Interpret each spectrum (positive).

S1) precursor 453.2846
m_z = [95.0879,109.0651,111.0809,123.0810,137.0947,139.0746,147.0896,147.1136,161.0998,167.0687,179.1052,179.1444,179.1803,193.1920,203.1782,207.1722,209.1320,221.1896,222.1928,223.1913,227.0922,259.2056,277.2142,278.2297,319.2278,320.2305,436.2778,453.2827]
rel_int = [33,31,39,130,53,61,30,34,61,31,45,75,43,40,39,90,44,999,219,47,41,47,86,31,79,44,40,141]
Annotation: Best ion formula, uncertain: C25H41O7+. It comes off at 228 s.
Assigned peaks: 123.0810 = C8H11O+ | 139.0746 = C8H11O2+ | 179.1803 = C13H23+ | 209.1320 = C16H17+ | 221.1896 = C15H25O+ | 227.0922 = C11H15O5+ | 259.2056 = C18H27O+ (loss of C7H14O6) | 277.2142 = C18H29O2+ (loss of C7H12O5) | 319.2278 = C20H31O3+ (loss of C5H10O4) | 453.2827 = C25H41O7+ (precursor)

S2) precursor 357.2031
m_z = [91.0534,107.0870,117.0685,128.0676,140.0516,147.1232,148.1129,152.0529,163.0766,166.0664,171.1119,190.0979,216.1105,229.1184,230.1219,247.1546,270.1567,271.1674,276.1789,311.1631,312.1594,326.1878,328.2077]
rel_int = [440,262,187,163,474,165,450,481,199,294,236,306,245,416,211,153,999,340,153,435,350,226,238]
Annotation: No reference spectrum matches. Formula: undetermined. Small ions: 148.1129 C10H14N+, 147.1232 C5H15N4O+. It comes off at 303 s.

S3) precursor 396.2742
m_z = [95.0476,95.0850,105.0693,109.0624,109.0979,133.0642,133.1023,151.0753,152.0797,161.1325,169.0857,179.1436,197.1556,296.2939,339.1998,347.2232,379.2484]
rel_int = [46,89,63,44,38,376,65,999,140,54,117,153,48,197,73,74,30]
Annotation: Ion C22H38NO5+, likely [M+NH4]+ of C22H34O5; structure open. It comes off at 296 s.
Assigned peaks: 95.0850 = C7H11+ | 105.0693 = C8H9+ | 133.0642 = C9H9O+ | 151.0753 = C9H11O2+ | 161.1325 = C12H17+ | 169.0857 = C9H13O3+ | 179.1436 = C12H19O+ | 296.2939 = C19H38NO+ (loss of C3O4) | 347.2232 = C21H31O4+ (loss of CH7NO)

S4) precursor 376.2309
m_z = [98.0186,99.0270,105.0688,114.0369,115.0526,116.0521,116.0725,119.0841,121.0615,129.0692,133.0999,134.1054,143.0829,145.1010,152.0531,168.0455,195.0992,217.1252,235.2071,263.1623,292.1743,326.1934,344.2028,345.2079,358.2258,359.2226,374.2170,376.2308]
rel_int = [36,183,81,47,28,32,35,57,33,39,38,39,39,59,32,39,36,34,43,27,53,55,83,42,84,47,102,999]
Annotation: Ion C22H34NO2S+, likely [M+H]+ of C22H33NO2S; structure open. A better scan would help confirm this. It comes off at 243 s.
Assigned peaks: 99.0270 = C5H7S+ | 105.0688 = C8H9+ | 114.0369 = C5H8NS+ | 116.0521 = C5H10NS+ | 129.0692 = C10H9+ | 145.1010 = C11H13+ | 152.0531 = C8H10NS+ | 217.1252 = C11H21O2S+ (loss of C11H13N) | 235.2071 = C16H27O+ (loss of C6H7NOS) | 292.1743 = C17H26NOS+ (loss of C5H8O) | 326.1934 = C21H28NS+ (loss of CH6O2) | 344.2028 = C21H30NOS+ (loss of CH4O) | 376.2308 = C22H34NO2S+ (precursor)

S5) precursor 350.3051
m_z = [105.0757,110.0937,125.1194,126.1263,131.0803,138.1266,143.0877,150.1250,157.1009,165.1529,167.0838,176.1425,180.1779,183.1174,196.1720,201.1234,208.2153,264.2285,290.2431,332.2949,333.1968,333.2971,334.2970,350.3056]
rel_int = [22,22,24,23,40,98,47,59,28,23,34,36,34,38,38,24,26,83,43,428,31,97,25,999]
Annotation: Composition C22H40NO2+; not identified further. A better scan would help confirm this. It comes off at 221 s.
Assigned peaks: 138.1266 = C9H16N+ | 157.1009 = C12H13+ (loss of C10H27NO2) | 176.1425 = C12H18N+ (loss of C10H22O2) | 183.1174 = C14H15+ (loss of C8H25NO2) | 332.2949 = C22H38NO+ (loss of H2O) | 350.3056 = C22H40NO2+ (precursor)

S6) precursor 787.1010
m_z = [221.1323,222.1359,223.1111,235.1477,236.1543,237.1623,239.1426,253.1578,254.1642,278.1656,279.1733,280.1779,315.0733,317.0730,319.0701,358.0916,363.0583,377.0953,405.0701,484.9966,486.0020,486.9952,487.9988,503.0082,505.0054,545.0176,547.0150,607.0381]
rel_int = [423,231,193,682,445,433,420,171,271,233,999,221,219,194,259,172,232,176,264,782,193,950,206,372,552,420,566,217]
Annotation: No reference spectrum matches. Formula: undetermined. Neutral losses: C6H12O6 to 607.0381. It comes off at 331 s.

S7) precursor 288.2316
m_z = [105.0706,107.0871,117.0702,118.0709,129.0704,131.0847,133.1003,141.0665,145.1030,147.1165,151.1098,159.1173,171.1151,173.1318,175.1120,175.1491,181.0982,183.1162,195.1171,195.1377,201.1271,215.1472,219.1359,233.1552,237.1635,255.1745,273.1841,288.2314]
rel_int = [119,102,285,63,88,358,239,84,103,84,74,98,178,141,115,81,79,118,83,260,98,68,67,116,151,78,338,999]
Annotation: Composition C19H30NO+; not identified further. It comes off at 259 s.

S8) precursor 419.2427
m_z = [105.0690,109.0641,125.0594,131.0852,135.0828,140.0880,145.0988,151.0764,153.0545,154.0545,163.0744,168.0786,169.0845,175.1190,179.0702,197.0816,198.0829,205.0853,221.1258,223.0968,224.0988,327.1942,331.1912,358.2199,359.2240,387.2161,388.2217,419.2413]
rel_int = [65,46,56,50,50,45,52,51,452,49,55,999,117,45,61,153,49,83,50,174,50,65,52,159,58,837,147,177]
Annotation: Best ion formula, uncertain: C24H35O6+. It comes off at 244 s.
Assigned peaks: 105.0690 = C8H9+ | 109.0641 = C7H9O+ | 125.0594 = C7H9O2+ | 131.0852 = C10H11+ | 151.0764 = C9H11O2+ | 153.0545 = C8H9O3+ | 163.0744 = C10H11O2+ | 168.0786 = C9H12O3+• | 179.0702 = C10H11O3+ | 197.0816 = C10H13O4+ | 205.0853 = C12H13O3+ | 223.0968 = C12H15O4+ (loss of C12H20O2) | 327.1942 = C21H27O3+ (loss of C3H8O3) | 331.1912 = C20H27O4+ (loss of C4H8O2) | 387.2161 = C23H31O5+ (loss of CH4O) | 419.2413 = C24H35O6+ (precursor)

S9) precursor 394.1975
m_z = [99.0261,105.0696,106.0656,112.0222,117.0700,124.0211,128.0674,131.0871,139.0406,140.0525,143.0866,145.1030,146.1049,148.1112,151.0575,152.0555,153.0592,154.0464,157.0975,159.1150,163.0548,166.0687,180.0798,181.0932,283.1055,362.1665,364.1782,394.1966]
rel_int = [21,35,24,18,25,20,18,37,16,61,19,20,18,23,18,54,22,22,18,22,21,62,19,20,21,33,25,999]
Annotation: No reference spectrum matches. Formula: undetermined. Small ions: 117.0700 C9H9+, 106.0656 C7H8N+, 105.0696 C8H9+. It comes off at 324 s.

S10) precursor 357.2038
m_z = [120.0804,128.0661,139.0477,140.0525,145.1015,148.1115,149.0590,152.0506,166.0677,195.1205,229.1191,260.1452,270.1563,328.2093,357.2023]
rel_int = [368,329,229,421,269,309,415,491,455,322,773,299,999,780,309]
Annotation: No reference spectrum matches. Formula: undetermined. Small ions: 148.1115 C10H14N+, 145.1015 C11H13+, 120.0804 C8H10N+. Often a marker: 120.0804 (phenylalanine immonium); isomers are possible. It comes off at 300 s.

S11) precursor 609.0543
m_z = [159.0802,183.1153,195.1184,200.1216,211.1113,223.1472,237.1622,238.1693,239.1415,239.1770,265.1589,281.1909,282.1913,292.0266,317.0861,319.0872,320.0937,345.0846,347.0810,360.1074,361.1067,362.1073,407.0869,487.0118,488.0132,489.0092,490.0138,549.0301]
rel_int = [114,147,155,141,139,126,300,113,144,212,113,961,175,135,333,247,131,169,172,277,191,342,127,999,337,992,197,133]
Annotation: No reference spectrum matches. Formula: undetermined. Neutral losses: C2H4O2 to 549.0301. It comes off at 346 s.

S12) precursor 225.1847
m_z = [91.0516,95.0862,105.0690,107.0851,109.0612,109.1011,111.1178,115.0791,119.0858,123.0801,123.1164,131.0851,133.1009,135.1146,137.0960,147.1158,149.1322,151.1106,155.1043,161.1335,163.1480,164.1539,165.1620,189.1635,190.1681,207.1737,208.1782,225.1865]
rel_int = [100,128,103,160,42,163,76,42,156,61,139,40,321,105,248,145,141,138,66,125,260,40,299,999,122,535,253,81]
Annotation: Ion C14H25O2+, likely [M+H]+ of C14H24O2; structure open. It comes off at 325 s.
Assigned peaks: 95.0862 = C7H11+ (loss of C7H14O2) | 105.0690 = C8H9+ (loss of C6H16O2) | 107.0851 = C8H11+ (loss of C6H14O2) | 109.1011 = C8H13+ (loss of C6H12O2) | 111.1178 = C8H15+ (loss of C6H10O2) | 119.0858 = C9H11+ (loss of C5H14O2) | 123.0801 = C8H11O+ (loss of C6H14O) | 123.1164 = C9H15+ (loss of C5H10O2) | 137.0960 = C9H13O+ (loss of C5H12O) | 147.1158 = C11H15+ (loss of C3H10O2) | 149.1322 = C11H17+ (loss of C3H8O2) | 151.1106 = C10H15O+ (loss of C4H10O) | 163.1480 = C12H19+ (loss of C2H6O2) | 189.1635 = C14H21+ (loss of 2 H2O) | 207.1737 = C14H23O+ (loss of H2O) | 225.1865 = C14H25O2+ (precursor)

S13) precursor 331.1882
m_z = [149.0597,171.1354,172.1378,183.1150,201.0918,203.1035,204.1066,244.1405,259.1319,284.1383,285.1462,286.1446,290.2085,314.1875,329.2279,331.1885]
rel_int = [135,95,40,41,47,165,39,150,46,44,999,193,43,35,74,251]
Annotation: Best ion formula, uncertain: C18H28NaO4+. A better scan would help confirm this. It comes off at 261 s.
Assigned peaks: 149.0597 = C9H9O2+ (loss of C9H19NaO2) | 203.1035 = C11H16NaO2+ (loss of C7H12O2) | 285.1462 = C16H22NaO3+ (loss of C2H6O) | 331.1885 = C18H28NaO4+ (precursor)

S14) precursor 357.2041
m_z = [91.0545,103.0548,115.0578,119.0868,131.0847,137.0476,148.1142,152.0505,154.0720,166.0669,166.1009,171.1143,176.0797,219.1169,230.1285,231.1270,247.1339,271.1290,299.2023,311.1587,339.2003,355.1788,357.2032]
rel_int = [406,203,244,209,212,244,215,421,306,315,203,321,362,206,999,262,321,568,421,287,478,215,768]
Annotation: Best ion formula, uncertain: C20H30NaO4+. It comes off at 314 s.
Assigned peaks: 91.0545 = C7H7+ | 103.0548 = C8H7+ | 131.0847 = C10H11+ | 219.1169 = C17H15+ (loss of C3H15NaO4) | 247.1339 = C15H19O3+ (loss of C5H11NaO) | 271.1290 = C15H20NaO3+ (loss of C5H10O) | 299.2023 = C20H27O2+ (loss of H3NaO2) | 357.2032 = C20H30NaO4+ (precursor)

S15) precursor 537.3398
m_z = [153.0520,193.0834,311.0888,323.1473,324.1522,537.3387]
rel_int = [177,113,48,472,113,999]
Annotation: Ion C28H50NaO8+, likely [M+Na]+ of C28H50O8; structure open. It comes off at 348 s.
Assigned peaks: 153.0520 = C6H10NaO3+ | 193.0834 = C9H14NaO3+ | 323.1473 = C15H24NaO6+ | 537.3387 = C28H50NaO8+ (precursor)

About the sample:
Sample origin: Cyanobacteria
Instrument: maXis
Study design: A library of fractions from cyanobacterial collections was profiled by LC-MS/MS for natural product discovery on plates 32, 33 and 34. Runs are fractions of different collections plus solvent blanks; no experimental groups are compared.
Data set: Cyanobacteria Plate 32 33 34
